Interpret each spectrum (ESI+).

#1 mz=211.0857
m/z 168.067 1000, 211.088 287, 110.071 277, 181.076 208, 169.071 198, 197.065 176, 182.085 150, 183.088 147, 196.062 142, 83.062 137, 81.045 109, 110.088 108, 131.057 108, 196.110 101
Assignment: Ion C13H11N2O+, likely [M+H]+ of C13H10N2O; structure open. Eluted at 2.5 min.
Candidates, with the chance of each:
  Pyocyanin, C[n+]1c2ccccc2nc2c([O-])cccc21 as [M+H]+, p=0.25
  1-Methoxyphenazine, COc1cccc2nc3ccccc3nc12 as [M+H]+, p=0.12
  C[n+]1c2ccccc2nc2cc(O)ccc21 as [M]+, p=0.04
  none of these, p=0.59
Assigned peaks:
  81.045 C4H5N2+
  181.076 C12H9N2+ (CH2O lost)
  211.088 C13H11N2O+ (precursor)

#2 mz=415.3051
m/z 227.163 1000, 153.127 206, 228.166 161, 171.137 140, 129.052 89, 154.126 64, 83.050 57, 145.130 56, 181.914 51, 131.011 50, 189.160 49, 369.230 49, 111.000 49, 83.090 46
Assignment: Ion C23H43O6+, likely [M+H]+ of C23H42O6; structure open. Eluted at 7.5 min.
Assigned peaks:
  83.050 C5H7O+
  153.127 C10H17O+
  171.137 C10H19O2+
  227.163 C13H23O3+

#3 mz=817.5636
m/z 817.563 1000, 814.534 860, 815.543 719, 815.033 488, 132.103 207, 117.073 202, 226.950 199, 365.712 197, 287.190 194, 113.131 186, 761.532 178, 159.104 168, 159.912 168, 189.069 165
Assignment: By mass alone: 113.131 C8H17+. Eluted at 10.8 min.

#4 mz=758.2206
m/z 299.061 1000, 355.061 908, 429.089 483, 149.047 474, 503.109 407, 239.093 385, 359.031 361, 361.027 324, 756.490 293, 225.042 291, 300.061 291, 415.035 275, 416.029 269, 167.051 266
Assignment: No annotation. Eluted at 13.0 min.

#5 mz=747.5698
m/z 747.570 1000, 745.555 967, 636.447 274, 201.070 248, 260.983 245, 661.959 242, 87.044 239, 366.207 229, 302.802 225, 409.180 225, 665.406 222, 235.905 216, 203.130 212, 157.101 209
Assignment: By mass alone: 157.101 C12H13+, 87.044 C4H7O2+. Eluted at 10.4 min.

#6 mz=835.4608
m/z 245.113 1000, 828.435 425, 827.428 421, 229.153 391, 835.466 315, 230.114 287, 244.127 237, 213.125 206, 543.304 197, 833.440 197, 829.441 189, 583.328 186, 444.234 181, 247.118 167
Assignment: No confident match or formula. Eluted at 4.4 min.

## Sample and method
Organism: Pseudomonas aeruginosa
MS platform: maXis
Preparation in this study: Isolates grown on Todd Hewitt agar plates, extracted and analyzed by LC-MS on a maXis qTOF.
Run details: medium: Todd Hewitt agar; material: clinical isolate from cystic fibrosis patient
Dataset: CF Strains Todd Hewitt Agar
